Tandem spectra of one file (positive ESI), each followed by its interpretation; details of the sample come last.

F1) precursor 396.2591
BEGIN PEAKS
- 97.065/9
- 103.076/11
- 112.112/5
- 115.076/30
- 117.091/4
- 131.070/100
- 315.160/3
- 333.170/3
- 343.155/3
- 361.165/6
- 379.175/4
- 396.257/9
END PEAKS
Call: Tentative composition C18H38NO8+. (p = 0.65). Elutes at 398 s.
Assigned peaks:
m/z 97.065 C6H9O+
m/z 103.076 C5H11O2+
m/z 115.076 C6H11O2+
m/z 117.091 C6H13O2+
m/z 131.070 C6H11O3+
m/z 396.257 C18H38NO8+ (precursor)

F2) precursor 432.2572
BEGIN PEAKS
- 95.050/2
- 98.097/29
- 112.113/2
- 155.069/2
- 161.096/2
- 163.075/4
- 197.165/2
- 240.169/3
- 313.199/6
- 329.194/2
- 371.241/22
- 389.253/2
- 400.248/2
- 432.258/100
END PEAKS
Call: Low-mass fragments fit 112.113 C7H14N+, 98.097 C6H12N+, 95.050 C6H7O+. Ranked ion formulas (unconfirmed): C25H38NO3S+ 0.21; C19H39NNaO8+ 0.11. Elutes at 403 s.

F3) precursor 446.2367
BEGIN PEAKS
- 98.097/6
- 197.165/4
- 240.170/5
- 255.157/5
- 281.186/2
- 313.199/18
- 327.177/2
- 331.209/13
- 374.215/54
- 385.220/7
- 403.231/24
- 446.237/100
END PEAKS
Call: Low-mass fragments fit 98.097 C6H12N+. Ranked ion formulas (unconfirmed): C25H36NO4S+ 0.16. Elutes at 406 s.

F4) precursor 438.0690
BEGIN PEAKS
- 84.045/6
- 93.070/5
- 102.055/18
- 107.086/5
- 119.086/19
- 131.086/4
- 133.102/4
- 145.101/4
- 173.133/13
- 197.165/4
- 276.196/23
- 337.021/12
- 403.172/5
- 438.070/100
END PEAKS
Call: Low-mass fragments fit 173.133 C13H17+, 145.101 C11H13+, 133.102 C10H13+, 131.086 C10H11+, 119.086 C9H11+, 107.086 C8H11+, 102.055 C4H8NO2+, 93.070 C7H9+, 84.045 C4H6NO+. Commonly read as 84.045 (glutamate or glutamine fragment), though other structures fit. Elutes at 406 s.

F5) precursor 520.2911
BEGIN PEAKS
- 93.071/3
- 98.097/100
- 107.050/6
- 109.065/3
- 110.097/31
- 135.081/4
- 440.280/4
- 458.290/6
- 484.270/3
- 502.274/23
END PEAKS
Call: Tentative composition C28H42NO8+. This ion alone may not settle the call. (p = 0.81). Elutes at 408 s.
Assigned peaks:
m/z 98.097 C6H12N+
m/z 107.050 C7H7O+
m/z 110.097 C7H12N+
m/z 458.290 C27H40NO5+ (CH2O3 lost)

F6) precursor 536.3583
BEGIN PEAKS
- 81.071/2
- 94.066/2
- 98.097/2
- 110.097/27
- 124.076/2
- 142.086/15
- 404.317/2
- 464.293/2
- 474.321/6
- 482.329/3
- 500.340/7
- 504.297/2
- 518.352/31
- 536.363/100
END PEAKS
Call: Low-mass fragments fit 142.086 C7H12NO2+, 124.076 C7H10NO+, 110.097 C7H12N+, 98.097 C6H12N+, 94.066 C6H8N+, 81.071 C6H9+. Elutes at 408 s.

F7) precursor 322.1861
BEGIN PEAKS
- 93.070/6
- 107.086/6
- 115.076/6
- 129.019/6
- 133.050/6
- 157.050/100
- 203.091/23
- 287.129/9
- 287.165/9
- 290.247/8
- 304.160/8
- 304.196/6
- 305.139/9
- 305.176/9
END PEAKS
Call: Ion C14H28NO7+, likely [M+NH4]+ of C14H24O7; structure open. (p = 0.88). Elutes at 419 s.
Assigned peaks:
m/z 93.070 C7H9+
m/z 107.086 C8H11+
m/z 115.076 C6H11O2+
m/z 129.019 C5H5O4+
m/z 133.050 C5H9O4+
m/z 157.050 C7H9O4+
m/z 203.091 C9H15O5+

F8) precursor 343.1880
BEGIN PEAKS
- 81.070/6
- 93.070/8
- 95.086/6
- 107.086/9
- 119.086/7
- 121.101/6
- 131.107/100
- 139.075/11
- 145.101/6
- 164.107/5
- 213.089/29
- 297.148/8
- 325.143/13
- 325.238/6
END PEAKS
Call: Low-mass fragments fit 145.101 C11H13+, 131.107 C7H15O2+, 121.101 C9H13+, 119.086 C9H11+, 107.086 C8H11+, 95.086 C7H11+, 93.070 C7H9+, 81.070 C6H9+. Ranked ion formulas (unconfirmed): C14H32O7P+ 0.14; C19H28NaO4+ 0.14. Elutes at 420 s.

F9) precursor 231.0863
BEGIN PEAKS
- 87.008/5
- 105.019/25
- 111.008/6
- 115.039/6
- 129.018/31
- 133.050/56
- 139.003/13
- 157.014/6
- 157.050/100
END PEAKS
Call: Ion C10H15O6+, likely [M+H]+ of C10H14O6; structure open. (p = 0.77). Elutes at 420 s.
Assigned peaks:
m/z 87.008 C3H3O3+
m/z 105.019 C3H5O4+
m/z 111.008 C5H3O3+
m/z 115.039 C5H7O3+
m/z 129.018 C5H5O4+
m/z 133.050 C5H9O4+ (C5H6O2 lost)
m/z 157.014 C6H5O5+ (C4H10O lost)
m/z 157.050 C7H9O4+ (C3H6O2 lost)
Possible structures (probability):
5-ethoxy-3-ethoxycarbonyl-3-hydroxy-5-oxopentanoic acid, CCOC(=O)CC(O)(CC(=O)O)C(=O)OCC as [M+H-H2O]+ 7%
CCOC(=O)CC(=O)CC(=O)C(=O)OCC as [M+H]+ (in silico) 6%
CCOC(=O)CC(O)(CC(=O)OCC)C(=O)O as [M+H-H2O]+ 5%
other 82%

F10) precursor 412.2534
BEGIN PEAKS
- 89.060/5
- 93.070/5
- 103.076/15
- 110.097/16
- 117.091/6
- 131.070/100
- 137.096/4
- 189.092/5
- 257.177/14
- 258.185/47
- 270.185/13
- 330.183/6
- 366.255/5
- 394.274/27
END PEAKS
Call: Tentative composition C18H38NO9+. A better scan would help confirm this. (p = 0.57). Elutes at 421 s.
Assigned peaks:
m/z 89.060 C4H9O2+
m/z 93.070 C7H9+
m/z 103.076 C5H11O2+
m/z 117.091 C6H13O2+
m/z 131.070 C6H11O3+
m/z 137.096 C9H13O+
m/z 189.092 C12H13O2+

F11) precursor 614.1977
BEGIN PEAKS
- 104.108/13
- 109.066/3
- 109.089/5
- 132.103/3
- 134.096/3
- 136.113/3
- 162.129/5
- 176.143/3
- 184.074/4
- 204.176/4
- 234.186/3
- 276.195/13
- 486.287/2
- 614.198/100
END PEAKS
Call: Low-mass fragments fit 162.129 C11H16N+, 136.113 C9H14N+, 134.096 C9H12N+, 132.103 C6H14NO2+, 109.066 C7H9O+, 104.108 C5H14NO+. Commonly read as 104.108 (choline), though other structures fit. Elutes at 422 s.

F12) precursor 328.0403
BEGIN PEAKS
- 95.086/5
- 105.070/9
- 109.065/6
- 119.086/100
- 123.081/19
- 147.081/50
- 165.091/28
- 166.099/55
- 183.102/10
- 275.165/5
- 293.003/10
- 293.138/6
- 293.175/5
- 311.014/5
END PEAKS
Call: Low-mass fragments fit 123.081 C8H11O+, 119.086 C9H11+, 109.065 C7H9O+, 105.070 C8H9+. Ranked ion formulas (unconfirmed): C14H15ClNO4S+ 0.38. Elutes at 425 s.

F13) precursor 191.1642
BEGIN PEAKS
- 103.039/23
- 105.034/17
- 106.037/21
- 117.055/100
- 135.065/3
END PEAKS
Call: No confident match or formula. Elutes at 430 s.

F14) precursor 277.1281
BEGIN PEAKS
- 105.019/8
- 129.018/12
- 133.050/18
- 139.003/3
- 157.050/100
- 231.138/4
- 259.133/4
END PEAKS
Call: [M+H]+ of C12H20O7; best candidate, uncertain: Triethyl citrate, CCOC(=O)CC(O)(CC(=O)OCC)C(=O)OCC. (p = 0.62). Elutes at 430 s.
Assigned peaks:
m/z 105.019 C3H5O4+
m/z 129.018 C5H5O4+
m/z 133.050 C5H9O4+
m/z 157.050 C7H9O4+
Possible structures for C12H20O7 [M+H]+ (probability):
Triethyl citrate, CCOC(=O)CC(O)(CC(=O)OCC)C(=O)OCC 62%
other 38%

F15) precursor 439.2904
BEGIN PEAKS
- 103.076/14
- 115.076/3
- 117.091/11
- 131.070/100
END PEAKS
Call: Ion C21H43O9+, likely [M+H]+ of C21H42O9; structure open. Likely class: Organooxygen compounds. (p = 0.85). Elutes at 432 s.
Assigned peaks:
m/z 103.076 C5H11O2+
m/z 117.091 C6H13O2+
m/z 131.070 C6H11O3+
Possible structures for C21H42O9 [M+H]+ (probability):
CC(O)COC(C)COC(C)COC(C)COC(C)COC(C)COC(C)C(=O)O (in silico) 15%
CC(O)COC(C)COC(C)COC(C)COC(C)COC(C)COCCC(=O)O 9%
other 76%

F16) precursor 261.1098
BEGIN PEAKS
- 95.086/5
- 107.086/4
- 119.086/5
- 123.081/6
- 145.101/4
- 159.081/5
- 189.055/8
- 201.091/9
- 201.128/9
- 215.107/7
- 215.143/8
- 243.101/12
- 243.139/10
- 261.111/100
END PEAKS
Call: Ion C13H18NaO4+, likely [M+Na]+ of C13H18O4; structure open. (p = 0.82). Elutes at 435 s.
Assigned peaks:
m/z 95.086 C7H11+
m/z 107.086 C8H11+
m/z 119.086 C9H11+
m/z 123.081 C8H11O+
m/z 145.101 C11H13+
m/z 159.081 C11H11O+
m/z 201.091 C13H13O2+ (H5NaO2 lost)
m/z 261.111 C13H18NaO4+ (precursor)

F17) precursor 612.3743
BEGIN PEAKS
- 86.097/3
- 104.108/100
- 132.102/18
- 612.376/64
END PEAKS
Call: Low-mass fragments fit 132.102 C6H14NO2+, 104.108 C5H14NO+. Commonly read as 104.108 (choline), though other structures fit. Elutes at 436 s.

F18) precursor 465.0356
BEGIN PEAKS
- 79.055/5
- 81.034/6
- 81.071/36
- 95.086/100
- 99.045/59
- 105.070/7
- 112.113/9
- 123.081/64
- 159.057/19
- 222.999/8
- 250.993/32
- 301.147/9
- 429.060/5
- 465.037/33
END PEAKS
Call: Low-mass fragments fit 123.081 C8H11O+, 112.113 C7H14N+, 105.070 C8H9+, 99.045 C5H7O2+, 95.086 C7H11+, 81.071 C6H9+, 81.034 C5H5O+, 79.055 C6H7+. Elutes at 441 s.

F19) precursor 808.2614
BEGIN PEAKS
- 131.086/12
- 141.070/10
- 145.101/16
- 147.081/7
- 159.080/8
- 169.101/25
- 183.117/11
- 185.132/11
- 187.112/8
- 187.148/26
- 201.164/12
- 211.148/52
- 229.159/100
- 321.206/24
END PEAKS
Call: Low-mass fragments fit 169.101 C13H13+, 145.101 C11H13+, 141.070 C11H9+, 131.086 C10H11+. Elutes at 452 s.

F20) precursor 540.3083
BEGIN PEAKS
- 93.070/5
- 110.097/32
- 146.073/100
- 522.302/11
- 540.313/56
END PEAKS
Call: Ranked ion formulas (unconfirmed): C28H47NO7P+ 0.76. If right, neutral C28H46NO7P, [M+H]+. Under C28H47NO7P+: main product ions: 110.097 C7H12N+, 93.070 C7H9+. Elutes at 453 s.

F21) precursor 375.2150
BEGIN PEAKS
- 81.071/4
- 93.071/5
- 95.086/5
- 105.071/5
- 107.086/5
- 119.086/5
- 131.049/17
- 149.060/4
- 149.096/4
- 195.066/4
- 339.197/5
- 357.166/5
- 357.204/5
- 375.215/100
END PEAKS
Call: Low-mass fragments fit 149.096 C10H13O+, 119.086 C9H11+, 107.086 C8H11+, 105.071 C8H9+, 95.086 C7H11+, 93.071 C7H9+, 81.071 C6H9+. Elutes at 454 s.

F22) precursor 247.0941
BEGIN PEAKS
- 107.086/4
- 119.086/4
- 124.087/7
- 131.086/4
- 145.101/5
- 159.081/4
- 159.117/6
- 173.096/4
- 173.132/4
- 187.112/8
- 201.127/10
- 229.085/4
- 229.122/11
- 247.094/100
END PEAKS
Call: Ion C12H16NaO4+, likely [M+Na]+ of C12H16O4; structure open. (p = 0.84). Elutes at 456 s.
Assigned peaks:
m/z 107.086 C8H11+
m/z 119.086 C9H11+
m/z 131.086 C10H11+
m/z 145.101 C11H13+
m/z 159.081 C11H11O+ (CH5NaO3 lost)
m/z 173.096 C12H13O+ (H3NaO3 lost)
m/z 247.094 C12H16NaO4+ (precursor)

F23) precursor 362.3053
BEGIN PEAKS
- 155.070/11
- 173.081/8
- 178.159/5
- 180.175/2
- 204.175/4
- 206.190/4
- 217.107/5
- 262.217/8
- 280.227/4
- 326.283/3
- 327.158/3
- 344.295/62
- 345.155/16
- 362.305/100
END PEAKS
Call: Losses from the precursor: H2O to 344.295. Ranked ion formulas (unconfirmed): C23H40NO2+ 0.93. If right, neutral C23H39NO2, [M+H]+. Under C23H40NO2+: fragment formulas: 344.295 C23H38NO+, 280.227 C17H30NO2+, 262.217 C17H28NO+, 206.190 C14H24N+, 204.175 C14H22N+, 178.159 C12H20N+. Elutes at 457 s.

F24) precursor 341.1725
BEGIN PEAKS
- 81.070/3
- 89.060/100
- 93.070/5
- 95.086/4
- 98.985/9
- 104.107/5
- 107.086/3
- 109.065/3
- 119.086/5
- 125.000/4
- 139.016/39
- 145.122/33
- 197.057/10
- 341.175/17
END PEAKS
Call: Tentative composition C14H30O7P+. (p = 0.75). Elutes at 459 s.
Assigned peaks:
m/z 89.060 C4H9O2+
m/z 93.070 C7H9+
m/z 95.086 C7H11+
m/z 98.985 H4O4P+
m/z 119.086 C9H11+
m/z 139.016 C3H8O4P+
m/z 145.122 C8H17O2+
m/z 197.057 C6H14O5P+
m/z 341.175 C14H30O7P+ (precursor)

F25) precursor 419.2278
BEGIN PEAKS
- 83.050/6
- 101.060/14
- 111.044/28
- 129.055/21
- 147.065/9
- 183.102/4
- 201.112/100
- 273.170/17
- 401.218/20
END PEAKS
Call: [M+H]+ of C20H34O9; probably (AA-BD)2 linear, O=C(O)CCCCC(=O)OCCCCOC(=O)CCCCC(=O)OCCCCO or a near isomer. (p = 0.73). Elutes at 463 s.
Assigned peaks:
m/z 83.050 C5H7O+
m/z 101.060 C5H9O2+
m/z 111.044 C6H7O2+
m/z 129.055 C6H9O3+
m/z 147.065 C6H11O4+
m/z 183.102 C10H15O3+
m/z 201.112 C10H17O4+
m/z 273.170 C14H25O5+
m/z 401.218 C20H33O8+ (H2O lost)
Possible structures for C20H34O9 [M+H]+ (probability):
(AA-BD)2 linear, O=C(O)CCCCC(=O)OCCCCOC(=O)CCCCC(=O)OCCCCO 18%
other 82%

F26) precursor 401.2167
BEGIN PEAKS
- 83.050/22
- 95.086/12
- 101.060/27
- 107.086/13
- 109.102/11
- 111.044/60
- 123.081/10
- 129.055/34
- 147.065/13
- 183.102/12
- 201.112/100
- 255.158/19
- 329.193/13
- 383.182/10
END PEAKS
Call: Possibly a dimer of the ion at 201.112. Ranked ion formulas (unconfirmed): C20H33O8+ 0.82. If right, neutral C20H32O8, [M+H]+. Under C20H33O8+: peaks explained: 201.112 C10H17O4+, 183.102 C10H15O3+, 147.065 C6H11O4+, 129.055 C6H9O3+, 123.081 C8H11O+, 111.044 C6H7O2+, 109.102 C8H13+, 107.086 C8H11+, 101.060 C5H9O2+, 95.086 C7H11+, 83.050 C5H7O+. Elutes at 463 s.

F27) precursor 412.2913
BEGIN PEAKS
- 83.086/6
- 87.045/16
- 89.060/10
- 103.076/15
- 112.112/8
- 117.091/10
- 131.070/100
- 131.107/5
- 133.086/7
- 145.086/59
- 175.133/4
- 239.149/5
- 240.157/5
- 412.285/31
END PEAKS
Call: Ion C19H42NO8+, likely [M+NH4]+ of C19H38O8; structure open. (p = 0.80). Elutes at 463 s.
Assigned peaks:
m/z 83.086 C6H11+
m/z 87.045 C4H7O2+
m/z 89.060 C4H9O2+
m/z 103.076 C5H11O2+
m/z 117.091 C6H13O2+
m/z 131.070 C6H11O3+
m/z 131.107 C7H15O2+
m/z 133.086 C6H13O3+
m/z 145.086 C7H13O3+
m/z 175.133 C9H19O3+
m/z 239.149 C10H23O6+
Possible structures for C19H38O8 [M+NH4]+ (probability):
CCCCOCCOCCOCCOCCOCCOCCC(=O)OCC 46%
CCC(C)COCCOCCOCCOCCOCCOCCC(=O)OC 4%
other 50%

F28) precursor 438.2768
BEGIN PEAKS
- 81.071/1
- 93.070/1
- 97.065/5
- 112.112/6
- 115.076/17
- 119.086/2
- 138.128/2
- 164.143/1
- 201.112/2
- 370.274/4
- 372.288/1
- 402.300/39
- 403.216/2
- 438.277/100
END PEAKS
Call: Losses from the precursor: HCl to 402.300. Low-mass fragments fit 138.128 C9H16N+, 115.076 C6H11O2+, 112.112 C7H14N+, 97.065 C6H9O+. Ranked ion formulas (unconfirmed): C25H41ClNO3+ 0.09. Elutes at 467 s.

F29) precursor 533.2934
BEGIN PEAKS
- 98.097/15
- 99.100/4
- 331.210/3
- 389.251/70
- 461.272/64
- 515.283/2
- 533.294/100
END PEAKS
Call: Ion C24H46NaO11+, likely [M+Na]+ of C24H46O11; structure open. (p = 0.72). Elutes at 468 s.
Assigned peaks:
m/z 389.251 C18H38NaO7+
m/z 461.272 C21H42NaO9+ (C3H4O2 lost)
m/z 533.294 C24H46NaO11+ (precursor)

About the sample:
Source given for the study: environmental samples
Mass spectrometer: Q Exactive
Preparation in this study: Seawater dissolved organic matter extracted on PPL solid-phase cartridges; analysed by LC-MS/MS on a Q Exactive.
Study design: Coastal seawater dissolved organic matter extracted by solid phase (PPL) from Hawaii sites was profiled by non-targeted LC-MS/MS. Samples come from two surveys (SMART and MBHUI) with blanks and QC runs.
Material: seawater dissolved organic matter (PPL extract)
Setting: coastal survey (SMART)
Extract: PPL solid phase extraction
Dataset: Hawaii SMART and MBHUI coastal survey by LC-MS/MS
Tags: DOM, Hawaii, Non-targeted LC-MS/MS
